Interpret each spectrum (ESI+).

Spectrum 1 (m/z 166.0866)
(166.0863 63%) precursor
(151.0627 13%) C8H9NO2+•
(123.0679 11%) C7H9NO+•
(120.0809 100%) C8H10N+ (CH2O2 lost)
(103.0544 7%) C8H7+ (CH5NO2 lost)
(93.0702 4%) C7H9+ (C2H3NO2 lost)
Interpretation: Tentatively Phenylalanine, NC(Cc1ccccc1)C(=O)O (C9H11NO2, [M+H]+). Class: Carboxylic acids and derivatives. tR 317 s.
Candidates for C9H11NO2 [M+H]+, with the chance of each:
Phenylalanine, NC(Cc1ccccc1)C(=O)O 69%
not listed 31%

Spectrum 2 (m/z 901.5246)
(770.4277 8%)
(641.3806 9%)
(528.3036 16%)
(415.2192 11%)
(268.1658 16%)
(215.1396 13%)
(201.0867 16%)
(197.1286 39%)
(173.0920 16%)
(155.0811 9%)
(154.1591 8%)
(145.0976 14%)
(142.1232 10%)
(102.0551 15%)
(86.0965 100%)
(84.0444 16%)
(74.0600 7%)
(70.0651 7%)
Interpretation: Small ions: 173.0920 C7H13N2O3+, 155.0811 C7H11N2O2+, 154.1591 C10H20N+, 145.0976 C6H13N2O2+, 102.0551 C4H8NO2+, 86.0965 C5H12N+, 84.0444 C4H6NO+, 74.0600 C3H8NO+, 70.0651 C4H8N+. Commonly read as 86.0965 (leucine or isoleucine immonium), 84.0444 (glutamate or glutamine fragment), though other structures fit. No formula scored well. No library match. tR 289 s.

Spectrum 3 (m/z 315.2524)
(259.1903 16%) C14H27O4+ (piece *OC(=O)CCCCCCCCC(=O)OCCCC)
(212.2007 100%)
(203.1277 30%) C10H19O4+ (C8H16 lost)
(155.1430 5%) C10H19O+ (C8H16O3 lost)
(139.1116 18%) C9H15O+ (C9H20O3 lost)
(121.1012 15%) C9H13+ (C9H22O4 lost)
(97.1012 6%) C7H13+
(97.0649 4%) C6H9O+
(95.0856 11%) C7H11+
(93.0701 8%) C7H9+
(85.1011 3%)
(83.0489 3%)
(81.0699 11%) C6H9+
(71.0856 5%) C5H11+
(69.0699 8%) C5H9+
(57.0700 7%) C4H9+ (piece *CCCC)
(55.0545 4%)
Interpretation: Likely Dibutyl sebacate, CCCCOC(=O)CCCCCCCCC(=O)OCCCC (C18H34O4, [M+H]+). Class: Fatty Acyls. tR 329 s.
Candidates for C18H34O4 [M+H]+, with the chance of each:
Dibutyl sebacate, CCCCOC(=O)CCCCCCCCC(=O)OCCCC 84%
not listed 16%

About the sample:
Sample origin: Homo sapiens
Instrument: Q Exactive
Treatment: after Trikafta
Clinical group: cystic fibrosis
Study: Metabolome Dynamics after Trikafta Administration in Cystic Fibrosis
